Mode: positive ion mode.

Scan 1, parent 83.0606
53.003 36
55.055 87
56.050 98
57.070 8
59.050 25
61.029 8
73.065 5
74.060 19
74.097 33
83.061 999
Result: The ion is C4H7N2+. May be an in-source fragment. RT 5.4 min.

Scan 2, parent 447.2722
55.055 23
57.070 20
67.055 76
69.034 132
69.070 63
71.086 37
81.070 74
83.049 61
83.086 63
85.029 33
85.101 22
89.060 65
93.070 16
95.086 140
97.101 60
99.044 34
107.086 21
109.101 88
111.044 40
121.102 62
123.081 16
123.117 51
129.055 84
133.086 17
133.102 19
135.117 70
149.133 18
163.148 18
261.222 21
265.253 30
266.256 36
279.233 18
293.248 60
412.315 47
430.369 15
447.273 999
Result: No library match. Ranked ion formulas (unconfirmed): C24H40NaO6+ (score 0.21, explains 92%). Small ions: 109.101 C8H13+, 95.086 C7H11+, 69.034 C4H5O+. RT 5.4 min.

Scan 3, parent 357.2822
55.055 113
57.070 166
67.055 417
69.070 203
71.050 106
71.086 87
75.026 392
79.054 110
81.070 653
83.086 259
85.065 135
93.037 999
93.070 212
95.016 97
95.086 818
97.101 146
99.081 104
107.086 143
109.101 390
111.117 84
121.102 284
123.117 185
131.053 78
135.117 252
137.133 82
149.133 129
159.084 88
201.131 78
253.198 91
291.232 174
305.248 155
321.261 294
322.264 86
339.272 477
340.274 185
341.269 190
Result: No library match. Ranked ion formulas (unconfirmed): C21H41O2S+ (score 0.61, explains 85%). Top candidate: [M+H]+ of C21H40O2S. Precursor loses H2O to 339.272, 2 H2O to 321.261. Small ions: 95.086 C7H11+, 81.070 C6H9+, 67.055 C5H7+. RT 5.4 min.

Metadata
Organism or sample type: Mus musculus
Acquired on: Q Exactive
Material: blood plasma
Time: 10 weeks
Project: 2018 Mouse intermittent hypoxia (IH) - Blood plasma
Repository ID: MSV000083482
